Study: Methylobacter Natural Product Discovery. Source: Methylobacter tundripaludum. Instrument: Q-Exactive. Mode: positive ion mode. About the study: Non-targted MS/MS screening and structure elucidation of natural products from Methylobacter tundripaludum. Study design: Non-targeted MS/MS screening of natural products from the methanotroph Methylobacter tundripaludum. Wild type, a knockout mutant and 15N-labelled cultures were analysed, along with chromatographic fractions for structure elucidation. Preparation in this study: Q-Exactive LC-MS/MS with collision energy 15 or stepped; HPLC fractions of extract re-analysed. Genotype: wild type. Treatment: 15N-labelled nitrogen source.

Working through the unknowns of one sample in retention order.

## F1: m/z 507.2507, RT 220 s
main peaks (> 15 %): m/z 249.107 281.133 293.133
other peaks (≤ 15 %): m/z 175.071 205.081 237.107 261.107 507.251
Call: Candidate ion formulas, none certain: C26H39N2O6S+, score 0.13.

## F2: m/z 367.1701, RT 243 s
main peaks (> 15 %): m/z 367.171 [C13H24N6NaO5+ (precursor)]
other peaks (≤ 15 %): m/z 127.073 177.089 207.099 261.107 [C9H14N6NaO2+] 305.133 [C11H18N6NaO3+ loss of C2H6O2] 305.172 307.149 [C11H20N6NaO3+ loss of C2H4O2] 335.144 [C12H20N6NaO4+ loss of CH4O] 337.160 [C12H22N6NaO4+ loss of CH2O]
Call: Best ion formula, uncertain: C13H24N6NaO5+. This ion alone may not settle the call. Confidence 0.58.

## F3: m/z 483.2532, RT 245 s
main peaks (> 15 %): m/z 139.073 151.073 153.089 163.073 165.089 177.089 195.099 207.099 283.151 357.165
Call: No confident match or formula.

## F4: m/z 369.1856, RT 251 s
main peaks (> 15 %): m/z 217.081 [C8H13N2O5+] 263.123 [C9H16N6NaO2+] 293.133 [C10H18N6NaO3+ loss of C3H8O2] 307.148 [C11H20N6NaO3+ loss of C2H6O2]
other peaks (≤ 15 %): m/z 163.073 177.089 185.055 187.070 249.107 [C8H14N6NaO2+] 369.186 [C13H26N6NaO5+ (precursor)]
Call: Best ion formula, uncertain: C13H26N6NaO5+. Confidence 0.58.
Candidates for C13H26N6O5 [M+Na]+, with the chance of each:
- COCNc1nc(N(COC)COC)nc(N(COC)COC)n1 (31%)
- something else (69%)

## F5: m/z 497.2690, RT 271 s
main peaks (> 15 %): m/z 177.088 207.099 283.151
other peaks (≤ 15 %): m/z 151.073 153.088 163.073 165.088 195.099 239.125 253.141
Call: Candidate ion formulas, none certain: C28H42NaO4S+, score 0.13.

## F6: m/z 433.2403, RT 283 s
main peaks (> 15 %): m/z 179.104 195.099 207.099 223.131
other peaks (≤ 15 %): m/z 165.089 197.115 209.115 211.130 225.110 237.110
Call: No confident match or formula.

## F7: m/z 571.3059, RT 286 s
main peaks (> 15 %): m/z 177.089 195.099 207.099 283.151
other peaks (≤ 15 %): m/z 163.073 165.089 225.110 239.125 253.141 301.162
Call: Candidate ion formulas, none certain: C27H48NaO11+, score 0.20.

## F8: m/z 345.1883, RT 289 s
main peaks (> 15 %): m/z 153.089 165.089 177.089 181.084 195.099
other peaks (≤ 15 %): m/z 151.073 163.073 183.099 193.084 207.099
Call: Not annotated.

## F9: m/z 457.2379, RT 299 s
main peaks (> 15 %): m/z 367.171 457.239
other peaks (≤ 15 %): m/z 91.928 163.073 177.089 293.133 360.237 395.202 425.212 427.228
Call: Precursor loses CH2O to 427.228, CH4O to 425.212.

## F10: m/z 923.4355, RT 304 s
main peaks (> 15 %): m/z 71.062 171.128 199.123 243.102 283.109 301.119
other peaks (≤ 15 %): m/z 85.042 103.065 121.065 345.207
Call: Low-mass fragments fit 121.065 C8H9O+.

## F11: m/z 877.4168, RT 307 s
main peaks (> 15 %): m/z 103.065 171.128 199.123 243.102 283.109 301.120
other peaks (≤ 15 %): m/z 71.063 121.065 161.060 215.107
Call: Low-mass fragments fit 121.065 C8H9O+.

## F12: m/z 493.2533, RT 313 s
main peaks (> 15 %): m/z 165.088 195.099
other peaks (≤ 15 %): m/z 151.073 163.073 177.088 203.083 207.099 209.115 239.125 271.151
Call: Candidate ion formulas, none certain: C21H43NaO9P+, score 0.49.

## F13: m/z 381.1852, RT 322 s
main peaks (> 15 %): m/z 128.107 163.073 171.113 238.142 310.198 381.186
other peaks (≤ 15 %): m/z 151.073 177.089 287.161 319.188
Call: Low-mass fragments fit 171.113 C8H15N2O2+, 128.107 C7H14NO+.

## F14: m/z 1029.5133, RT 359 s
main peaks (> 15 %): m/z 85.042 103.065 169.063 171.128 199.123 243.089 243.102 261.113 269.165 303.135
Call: Unknown.

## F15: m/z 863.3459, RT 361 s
main peaks (> 15 %): m/z 275.053 [C12H12NaO6+] 443.168
other peaks (≤ 15 %): m/z 72.908 103.065 169.063 [C10H10NaO+] 171.128 221.041 279.120 [C13H20NaO5+] 549.125 763.744
Call: Best ion formula, uncertain: C44H56NaO16+. Confidence 0.65.
